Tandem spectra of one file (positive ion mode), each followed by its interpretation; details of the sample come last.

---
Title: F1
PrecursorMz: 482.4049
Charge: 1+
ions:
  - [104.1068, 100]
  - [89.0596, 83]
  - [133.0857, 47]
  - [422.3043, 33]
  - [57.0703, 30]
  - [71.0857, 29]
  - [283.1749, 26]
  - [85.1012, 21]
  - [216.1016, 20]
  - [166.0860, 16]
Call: Ion formula probably C25H56NO7+. Confidence 0.76. Retention 7.2 min.
Peak formulas, by exact mass: m/z 283.1749 C12H27O7+; m/z 166.0860 C9H12NO2+; m/z 85.1012 C6H13+; m/z 71.0857 C5H11+; m/z 57.0703 C4H9+

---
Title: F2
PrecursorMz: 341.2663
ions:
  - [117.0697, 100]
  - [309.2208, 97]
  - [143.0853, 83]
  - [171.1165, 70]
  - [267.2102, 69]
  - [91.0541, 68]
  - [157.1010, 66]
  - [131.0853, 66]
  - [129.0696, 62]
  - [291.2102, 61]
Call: Composition C18H38NaO4+; not identified further. Another ion of the same compound would help confirm this. Retention 7.2 min.

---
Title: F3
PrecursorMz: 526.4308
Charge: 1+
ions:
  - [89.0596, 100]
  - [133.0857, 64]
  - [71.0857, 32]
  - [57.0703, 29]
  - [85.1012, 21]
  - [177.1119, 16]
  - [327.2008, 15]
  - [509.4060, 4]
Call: Tentatively CCCCCCCCCCCCCOCCOCCOCCOCCOCCOCCOCCO or a related isomer (C27H56O8, [M+NH4]+). Class: Organooxygen compounds. Confidence 0.69. Retention 7.2 min.
Structure candidates for C27H56O8 [M+NH4]+, most likely first: CCCCCCCCCCCCCOCCOCCOCCOCCOCCOCCOCCO: 69%; CC(C)CCCCCCCCCCOCCOCCOCCOCCOCCOCCOCCO: 4%; none of these: 27%
Peak formulas, by exact mass: m/z 327.2008 C14H31O8+; m/z 85.1012 C6H13+; m/z 71.0857 C5H11+; m/z 57.0703 C4H9+

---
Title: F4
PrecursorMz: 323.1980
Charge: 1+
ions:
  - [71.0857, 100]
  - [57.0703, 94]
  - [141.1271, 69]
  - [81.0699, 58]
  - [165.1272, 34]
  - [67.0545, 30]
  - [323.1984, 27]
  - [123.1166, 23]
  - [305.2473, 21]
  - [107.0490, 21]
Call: Ion formula probably C20H28NaO2+. Confidence 0.58. Retention 7.2 min.
Peak formulas, by exact mass: m/z 323.1984 precursor; m/z 165.1272 C11H17O+; m/z 141.1271 C9H17O+; m/z 123.1166 C9H15+; m/z 107.0490 C7H7O+; m/z 81.0699 C6H9+; m/z 71.0857 C5H11+; m/z 67.0545 C5H7+; m/z 57.0703 C4H9+

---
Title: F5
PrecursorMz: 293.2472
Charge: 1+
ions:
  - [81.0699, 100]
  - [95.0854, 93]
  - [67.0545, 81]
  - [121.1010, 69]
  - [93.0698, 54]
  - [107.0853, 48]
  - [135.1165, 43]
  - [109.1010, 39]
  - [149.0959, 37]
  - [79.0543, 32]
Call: Tentatively the lipid FA 18:3 methyl ester (C19H32O2, [M+H]+). Confidence 0.58. Retention 7.2 min.
Peak formulas, by exact mass: m/z 149.0959 C10H13O+; m/z 135.1165 C10H15+; m/z 121.1010 C9H13+; m/z 109.1010 C8H13+; m/z 107.0853 C8H11+; m/z 95.0854 C7H11+; m/z 93.0698 C7H9+; m/z 81.0699 C6H9+; m/z 79.0543 C6H7+; m/z 67.0545 C5H7+

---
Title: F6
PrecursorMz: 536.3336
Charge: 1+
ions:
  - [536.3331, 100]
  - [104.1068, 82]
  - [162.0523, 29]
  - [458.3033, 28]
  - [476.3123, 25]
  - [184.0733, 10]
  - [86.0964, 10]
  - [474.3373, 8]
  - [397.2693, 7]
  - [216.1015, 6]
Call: Ion formula probably C26H51NO8P+. Class: Glycerophospholipids. Confidence 0.56. Retention 7.3 min.
Peak formulas, by exact mass: m/z 536.3331 precursor; m/z 476.3123 C24H47NO6P+ loss of C2H4O2; m/z 458.3033 C24H45NO5P+ loss of C2H6O3; m/z 216.1015 C13H14NO2+; m/z 184.0733 C5H15NO4P+; m/z 104.1068 C5H14NO+; m/z 86.0964 C5H12N+

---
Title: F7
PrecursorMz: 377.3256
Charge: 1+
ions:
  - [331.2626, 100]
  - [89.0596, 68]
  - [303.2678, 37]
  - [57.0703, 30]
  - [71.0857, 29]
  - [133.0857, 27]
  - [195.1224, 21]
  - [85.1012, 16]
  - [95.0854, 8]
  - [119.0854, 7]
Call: Composition C21H45O5+; not identified further. A better scan would help confirm this. Confidence 0.94. Retention 7.3 min.
Peak formulas, by exact mass: m/z 195.1224 C8H19O5+; m/z 119.0854 C9H11+; m/z 95.0854 C7H11+; m/z 85.1012 C6H13+; m/z 71.0857 C5H11+; m/z 57.0703 C4H9+

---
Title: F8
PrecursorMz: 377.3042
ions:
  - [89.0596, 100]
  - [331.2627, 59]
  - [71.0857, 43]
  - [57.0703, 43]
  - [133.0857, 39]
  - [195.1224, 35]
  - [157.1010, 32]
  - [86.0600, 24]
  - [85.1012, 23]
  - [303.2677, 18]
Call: Ion formula probably C24H41O3+. Another ion of the same compound would help confirm this. Confidence 0.65. Retention 7.3 min.
Peak formulas, by exact mass: m/z 331.2627 C22H35O2+ loss of C2H6O; m/z 303.2677 C21H35O+ loss of C3H6O2; m/z 157.1010 C12H13+; m/z 85.1012 C6H13+; m/z 71.0857 C5H11+; m/z 57.0703 C4H9+

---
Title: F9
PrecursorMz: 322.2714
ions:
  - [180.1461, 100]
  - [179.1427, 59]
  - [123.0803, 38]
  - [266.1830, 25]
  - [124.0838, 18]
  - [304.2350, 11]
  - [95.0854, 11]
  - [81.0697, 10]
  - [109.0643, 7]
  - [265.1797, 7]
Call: Composition C18H37NNaO2+; not identified further. Another ion of the same compound would help confirm this. Retention 7.3 min.

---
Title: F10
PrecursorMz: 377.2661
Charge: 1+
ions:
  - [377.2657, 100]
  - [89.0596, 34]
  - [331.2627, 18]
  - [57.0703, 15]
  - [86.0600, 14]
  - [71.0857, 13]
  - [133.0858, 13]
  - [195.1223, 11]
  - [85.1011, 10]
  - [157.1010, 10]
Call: Probably MG 18:2, C21H38O4, as [M+Na]+. Another ion of the same compound would help confirm this. Confidence 0.76. Retention 7.3 min.
Peak formulas, by exact mass: m/z 377.2657 precursor; m/z 157.1010 C12H13+; m/z 85.1011 C6H13+; m/z 71.0857 C5H11+; m/z 57.0703 C4H9+

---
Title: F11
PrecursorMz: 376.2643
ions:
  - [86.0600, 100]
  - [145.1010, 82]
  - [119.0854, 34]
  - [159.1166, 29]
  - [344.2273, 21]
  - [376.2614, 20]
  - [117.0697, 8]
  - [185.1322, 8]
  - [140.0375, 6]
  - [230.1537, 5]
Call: Ion formula probably C26H34NO+. Confidence 0.58. Retention 7.4 min.
Peak formulas, by exact mass: m/z 376.2614 precursor; m/z 230.1537 C15H20NO+; m/z 185.1322 C14H17+; m/z 159.1166 C12H15+; m/z 145.1010 C11H13+; m/z 119.0854 C9H11+; m/z 117.0697 C9H9+; m/z 86.0600 C4H8NO+

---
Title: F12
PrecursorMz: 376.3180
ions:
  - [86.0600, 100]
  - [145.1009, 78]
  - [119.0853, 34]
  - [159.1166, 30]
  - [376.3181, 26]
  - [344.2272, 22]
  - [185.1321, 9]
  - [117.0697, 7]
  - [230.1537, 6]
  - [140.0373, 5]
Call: Fragments with one fitting formula: 159.1166 C12H15+, 145.1009 C11H13+, 119.0853 C9H11+, 117.0697 C9H9+, 86.0600 C4H8NO+. Retention 7.4 min.

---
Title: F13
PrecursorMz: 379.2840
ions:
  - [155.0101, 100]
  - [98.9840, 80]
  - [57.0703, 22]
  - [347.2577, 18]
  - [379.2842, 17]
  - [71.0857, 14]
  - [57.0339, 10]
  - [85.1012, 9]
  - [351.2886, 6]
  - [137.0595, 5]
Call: Composition C23H39O4+; not identified further. A better scan would help confirm this. Much of the strong signal is not assigned to this ion. Retention 7.4 min.

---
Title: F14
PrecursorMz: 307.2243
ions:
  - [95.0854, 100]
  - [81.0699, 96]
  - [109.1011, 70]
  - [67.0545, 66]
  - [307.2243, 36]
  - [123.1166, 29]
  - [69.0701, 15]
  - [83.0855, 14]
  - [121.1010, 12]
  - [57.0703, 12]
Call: Ion formula probably C17H32NaO3+. Another ion of the same compound would help confirm this. Confidence 0.85. Retention 7.5 min.
Peak formulas, by exact mass: m/z 307.2243 precursor; m/z 123.1166 C9H15+; m/z 121.1010 C9H13+; m/z 109.1011 C8H13+; m/z 95.0854 C7H11+; m/z 83.0855 C6H11+; m/z 81.0699 C6H9+; m/z 69.0701 C5H9+; m/z 67.0545 C5H7+; m/z 57.0703 C4H9+

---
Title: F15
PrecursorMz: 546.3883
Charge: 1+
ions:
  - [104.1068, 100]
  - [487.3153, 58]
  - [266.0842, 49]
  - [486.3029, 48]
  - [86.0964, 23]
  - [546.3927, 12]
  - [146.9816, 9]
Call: Tentatively Edelfosine, CCCCCCCCCCCCCCCCCCOCC(COP(=O)([O-])OCC[N+](C)(C)C)OC or a related isomer (C27H58NO6P, [M+Na]+). Class: Glycerophospholipids. Confidence 0.58. Retention 7.5 min.
Structure candidates for C27H58NO6P [M+Na]+, most likely first: Edelfosine, CCCCCCCCCCCCCCCCCCOCC(COP(=O)([O-])OCC[N+](C)(C)C)OC: 58%; none of these: 42%
Peak formulas, by exact mass: m/z 546.3927 precursor; m/z 487.3153 C24H49NaO6P+ loss of C3H9N; m/z 146.9816 C2H5NaO4P+; m/z 104.1068 C5H14NO+; m/z 86.0964 C5H12N+

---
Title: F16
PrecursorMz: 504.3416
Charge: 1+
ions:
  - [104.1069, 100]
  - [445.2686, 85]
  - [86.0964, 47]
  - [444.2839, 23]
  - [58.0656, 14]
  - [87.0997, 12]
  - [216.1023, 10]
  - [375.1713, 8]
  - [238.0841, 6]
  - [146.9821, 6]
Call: Tentatively the lipid LPC O-16:0 (C24H52NO6P, [M+Na]+). Confidence 0.62. Retention 7.5 min.
Peak formulas, by exact mass: m/z 445.2686 C21H43NaO6P+ loss of C3H9N; m/z 444.2839 C21H44NNaO5P+ loss of C3H8O; m/z 146.9821 C2H5NaO4P+; m/z 104.1069 C5H14NO+; m/z 86.0964 C5H12N+; m/z 58.0656 C3H8N+

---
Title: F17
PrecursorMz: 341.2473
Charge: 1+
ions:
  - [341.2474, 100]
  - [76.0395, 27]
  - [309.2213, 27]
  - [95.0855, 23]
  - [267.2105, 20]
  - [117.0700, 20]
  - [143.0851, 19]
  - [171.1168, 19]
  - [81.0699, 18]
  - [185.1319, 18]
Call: Composition C23H33O2+; not identified further. Confidence 0.99. Retention 7.5 min.
Peak formulas, by exact mass: m/z 341.2474 precursor; m/z 309.2213 C22H29O+ loss of CH4O; m/z 267.2105 C20H27+ loss of C3H6O2; m/z 185.1319 C14H17+; m/z 171.1168 C13H15+; m/z 143.0851 C11H11+; m/z 117.0700 C9H9+; m/z 95.0855 C7H11+; m/z 81.0699 C6H9+

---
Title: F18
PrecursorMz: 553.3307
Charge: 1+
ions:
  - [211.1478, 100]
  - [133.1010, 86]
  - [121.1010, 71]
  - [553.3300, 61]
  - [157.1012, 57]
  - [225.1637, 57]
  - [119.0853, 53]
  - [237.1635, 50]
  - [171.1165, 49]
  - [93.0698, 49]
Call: Ranked ion formulas (unconfirmed): C37H45O4+ (100% of fragment height). If right, neutral C37H44O4, [M+H]+. If C37H45O4+: main product ions: 237.1635 C18H21+, 225.1637 C17H21+, 211.1478 C16H19+, 171.1165 C13H15+, 157.1012 C12H13+, 133.1010 C10H13+, 121.1010 C9H13+, 119.0853 C9H11+, 93.0698 C7H9+. Retention 7.5 min.

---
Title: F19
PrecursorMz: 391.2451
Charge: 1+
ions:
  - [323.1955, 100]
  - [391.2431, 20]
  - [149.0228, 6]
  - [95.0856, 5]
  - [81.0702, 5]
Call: Composition C21H36NaO5+; not identified further. A better scan would help confirm this. Retention 7.6 min.

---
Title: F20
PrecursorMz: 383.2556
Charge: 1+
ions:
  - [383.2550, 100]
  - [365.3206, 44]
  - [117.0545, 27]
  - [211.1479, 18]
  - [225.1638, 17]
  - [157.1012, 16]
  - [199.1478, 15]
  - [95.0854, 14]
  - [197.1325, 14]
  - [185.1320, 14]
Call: Ion formula probably C23H36NaO3+. Another ion of the same compound would help confirm this. Confidence 0.85. Retention 7.6 min.
Peak formulas, by exact mass: m/z 383.2550 precursor; m/z 225.1638 C17H21+; m/z 211.1479 C16H19+; m/z 199.1478 C15H19+; m/z 197.1325 C15H17+; m/z 185.1320 C14H17+; m/z 157.1012 C12H13+; m/z 117.0545 C5H9O3+; m/z 95.0854 C7H11+

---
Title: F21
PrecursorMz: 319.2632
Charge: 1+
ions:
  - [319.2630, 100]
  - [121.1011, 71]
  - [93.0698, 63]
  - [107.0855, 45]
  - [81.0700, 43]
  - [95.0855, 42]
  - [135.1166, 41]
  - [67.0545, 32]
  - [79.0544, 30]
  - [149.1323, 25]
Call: Fragments with one fitting formula: 149.1323 C11H17+, 135.1166 C10H15+, 121.1011 C9H13+, 107.0855 C8H11+, 95.0855 C7H11+, 93.0698 C7H9+, 81.0700 C6H9+, 79.0544 C6H7+, 67.0545 C5H7+. Retention 7.6 min.

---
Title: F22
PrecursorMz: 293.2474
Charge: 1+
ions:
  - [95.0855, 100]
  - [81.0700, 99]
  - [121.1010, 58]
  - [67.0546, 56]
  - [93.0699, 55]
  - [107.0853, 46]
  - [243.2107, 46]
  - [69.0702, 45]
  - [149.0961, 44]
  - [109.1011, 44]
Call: Tentatively the lipid FA 18:3 methyl ester (C19H32O2, [M+H]+). Confidence 0.57. Retention 7.6 min.
Peak formulas, by exact mass: m/z 243.2107 C18H27+ loss of CH6O2; m/z 149.0961 C10H13O+; m/z 121.1010 C9H13+; m/z 109.1011 C8H13+; m/z 107.0853 C8H11+; m/z 95.0855 C7H11+; m/z 93.0699 C7H9+; m/z 81.0700 C6H9+; m/z 69.0702 C5H9+; m/z 67.0546 C5H7+

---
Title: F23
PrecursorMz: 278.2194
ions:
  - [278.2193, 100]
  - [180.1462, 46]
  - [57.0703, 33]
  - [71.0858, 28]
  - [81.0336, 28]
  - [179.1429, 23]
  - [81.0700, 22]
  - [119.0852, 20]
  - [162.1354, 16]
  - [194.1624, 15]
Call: Composition C18H29O2+; not identified further. Class: Fatty Acyls. What was isolated is the M+1 isotope of that ion. Confidence 0.97. Retention 7.6 min.

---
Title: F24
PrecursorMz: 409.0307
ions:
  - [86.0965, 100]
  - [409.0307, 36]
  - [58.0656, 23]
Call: Fragments with one fitting formula: 86.0965 C5H12N+, 58.0656 C3H8N+. Possible markers: 86.0965 (leucine or isoleucine immonium). Retention 7.7 min.

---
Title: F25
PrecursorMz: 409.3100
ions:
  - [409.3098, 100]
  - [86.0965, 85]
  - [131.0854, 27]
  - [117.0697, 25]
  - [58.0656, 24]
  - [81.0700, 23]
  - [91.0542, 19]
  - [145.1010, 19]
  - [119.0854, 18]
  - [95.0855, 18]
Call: Ranked ion formulas (unconfirmed): C20H45N2O4S+ (100% of fragment height). Fragments with one fitting formula: 145.1010 C11H13+, 131.0854 C10H11+, 119.0854 C9H11+, 117.0697 C9H9+, 95.0855 C7H11+, 91.0542 C7H7+, 86.0965 C5H12N+, 81.0700 C6H9+, 58.0656 C3H8N+. Possible markers: 91.0542 (benzyl or tropylium), 86.0965 (leucine or isoleucine immonium). Retention 7.7 min.

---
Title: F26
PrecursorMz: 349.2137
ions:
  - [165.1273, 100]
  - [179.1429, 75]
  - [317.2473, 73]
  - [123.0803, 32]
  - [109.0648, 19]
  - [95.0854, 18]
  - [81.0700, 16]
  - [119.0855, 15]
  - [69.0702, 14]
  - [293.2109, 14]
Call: Ion formula probably C22H30NaO2+. Another ion of the same compound would help confirm this. Confidence 0.66. Retention 7.8 min.
Peak formulas, by exact mass: m/z 179.1429 C12H19O+; m/z 165.1273 C11H17O+; m/z 123.0803 C8H11O+; m/z 119.0855 C9H11+; m/z 109.0648 C7H9O+; m/z 95.0854 C7H11+; m/z 81.0700 C6H9+; m/z 69.0702 C5H9+

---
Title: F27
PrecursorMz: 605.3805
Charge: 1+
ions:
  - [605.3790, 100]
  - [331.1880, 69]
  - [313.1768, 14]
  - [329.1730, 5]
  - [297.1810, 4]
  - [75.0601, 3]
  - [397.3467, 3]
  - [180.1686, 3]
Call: Ion formula probably C36H54NaO6+. Another ion of the same compound would help confirm this. Confidence 0.59. Retention 7.8 min.
Peak formulas, by exact mass: m/z 605.3790 precursor; m/z 397.3467 C28H45O+; m/z 331.1880 C18H28NaO4+; m/z 329.1730 C18H26NaO4+; m/z 313.1768 C18H26NaO3+

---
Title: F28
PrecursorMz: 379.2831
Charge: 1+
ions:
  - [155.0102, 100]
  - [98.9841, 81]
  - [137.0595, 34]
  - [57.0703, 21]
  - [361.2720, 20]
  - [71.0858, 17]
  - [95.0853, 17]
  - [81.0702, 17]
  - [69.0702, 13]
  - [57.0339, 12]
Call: Ion formula probably C23H39O4+. A better scan would help confirm this. Retention 7.8 min.

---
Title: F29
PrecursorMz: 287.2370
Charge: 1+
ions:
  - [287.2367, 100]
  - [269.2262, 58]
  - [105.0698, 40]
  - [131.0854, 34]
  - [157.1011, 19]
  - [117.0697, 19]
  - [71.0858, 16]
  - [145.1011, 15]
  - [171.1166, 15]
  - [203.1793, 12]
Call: C20H31O+; most likely C20H32O2 as [M+H-H2O]+. No structure assigned. Confidence 0.86. Retention 7.8 min.
Peak formulas, by exact mass: m/z 287.2367 precursor; m/z 269.2262 C20H29+ loss of H2O; m/z 203.1793 C15H23+ loss of C5H8O; m/z 171.1166 C13H15+; m/z 157.1011 C12H13+; m/z 145.1011 C11H13+; m/z 131.0854 C10H11+; m/z 117.0697 C9H9+; m/z 105.0698 C8H9+; m/z 71.0858 C5H11+

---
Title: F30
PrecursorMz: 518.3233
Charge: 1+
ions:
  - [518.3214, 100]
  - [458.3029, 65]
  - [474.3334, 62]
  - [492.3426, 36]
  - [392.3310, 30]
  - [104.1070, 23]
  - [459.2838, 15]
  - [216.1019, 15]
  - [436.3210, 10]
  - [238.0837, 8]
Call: Ion formula probably C31H45NNaO4+. Confidence 0.64. Retention 7.9 min.
Peak formulas, by exact mass: m/z 518.3214 precursor; m/z 474.3334 C30H45NNaO2+ loss of CO2; m/z 458.3029 C29H41NNaO2+ loss of C2H4O2; m/z 436.3210 C29H42NO2+ loss of C2H3NaO2; m/z 392.3310 C28H42N+; m/z 238.0837 C13H13NNaO2+; m/z 216.1019 C13H14NO2+; m/z 104.1070 C5H14NO+

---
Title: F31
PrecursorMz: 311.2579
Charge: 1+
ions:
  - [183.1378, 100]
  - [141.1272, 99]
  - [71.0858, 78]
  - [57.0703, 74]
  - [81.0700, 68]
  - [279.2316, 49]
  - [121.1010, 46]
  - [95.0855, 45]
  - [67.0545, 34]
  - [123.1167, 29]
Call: C19H35O3+; most likely C19H34O3 as [M+H]+. No structure assigned. Confidence 0.79. Retention 7.9 min.
Peak formulas, by exact mass: m/z 279.2316 C18H31O2+ loss of CH4O; m/z 183.1378 C11H19O2+; m/z 141.1272 C9H17O+; m/z 123.1167 C9H15+; m/z 121.1010 C9H13+; m/z 95.0855 C7H11+; m/z 81.0700 C6H9+; m/z 71.0858 C5H11+; m/z 67.0545 C5H7+; m/z 57.0703 C4H9+

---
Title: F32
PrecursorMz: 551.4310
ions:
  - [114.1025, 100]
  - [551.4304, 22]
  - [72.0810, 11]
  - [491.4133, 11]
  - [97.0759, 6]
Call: Ranked ion formulas (unconfirmed): C34H55N4O2+ (68% of fragment height). Fragments with one fitting formula: 114.1025 C5H12N3+, 97.0759 C5H9N2+, 72.0810 C4H10N+. Retention 7.9 min.

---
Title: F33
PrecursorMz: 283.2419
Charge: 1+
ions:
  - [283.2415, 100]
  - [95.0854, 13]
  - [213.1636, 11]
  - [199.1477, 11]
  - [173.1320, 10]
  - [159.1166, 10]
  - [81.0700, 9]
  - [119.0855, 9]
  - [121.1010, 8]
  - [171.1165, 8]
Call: Ion formula probably C21H31+. Confidence 0.67. Retention 7.9 min.
Peak formulas, by exact mass: m/z 283.2415 precursor; m/z 213.1636 C16H21+ loss of C5H10; m/z 199.1477 C15H19+ loss of C6H12; m/z 173.1320 C13H17+; m/z 171.1165 C13H15+; m/z 159.1166 C12H15+; m/z 121.1010 C9H13+; m/z 119.0855 C9H11+; m/z 95.0854 C7H11+; m/z 81.0700 C6H9+

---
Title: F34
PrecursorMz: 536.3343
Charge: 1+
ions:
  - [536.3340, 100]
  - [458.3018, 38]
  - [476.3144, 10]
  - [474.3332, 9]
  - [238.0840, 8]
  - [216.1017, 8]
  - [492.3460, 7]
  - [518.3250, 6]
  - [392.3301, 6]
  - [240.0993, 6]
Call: Ion formula probably C31H47NNaO5+. Confidence 0.69. Retention 7.9 min.
Structure candidates for C31H47NO5 [M+Na]+, most likely first: CC(=O)OC1CC2(C)C(CC(N)C3C4(C)CCC(O)C(C)C4CCC32C)C1=C(C=CC=C(C)C)C(=O)O: 18%; CC(=O)OC1CC2(C)C(C1=C(C=CC=C(C)C)C(=O)O)C(N)CC1C3(C)CCC(O)C(C)C3CCC12C: 14%; CC(=O)OC1CCC2(C)C(CCC3(C)C2CCC2C4C5(CCC4(C(C)=NO)OC5=O)CCC23C)C1(C)C: 4%; Daphnezomine D, CC(=O)OC1CCC2(C)OC(O)C1(C)C2CCC12C3=[N+]([O-])C4C(CCC45CCCC51)C2CCC3C(C)C: 3%; none of these: 61%
Peak formulas, by exact mass: m/z 536.3340 precursor; m/z 518.3250 C31H45NNaO4+ loss of H2O; m/z 474.3332 C30H45NNaO2+ loss of CH2O3; m/z 458.3018 C29H41NNaO2+ loss of C2H6O3; m/z 392.3301 C28H42N+; m/z 240.0993 C13H15NNaO2+; m/z 238.0840 C13H13NNaO2+; m/z 216.1017 C13H14NO2+

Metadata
Source given for the study: environmental samples
Instrument: Q Exactive
Method: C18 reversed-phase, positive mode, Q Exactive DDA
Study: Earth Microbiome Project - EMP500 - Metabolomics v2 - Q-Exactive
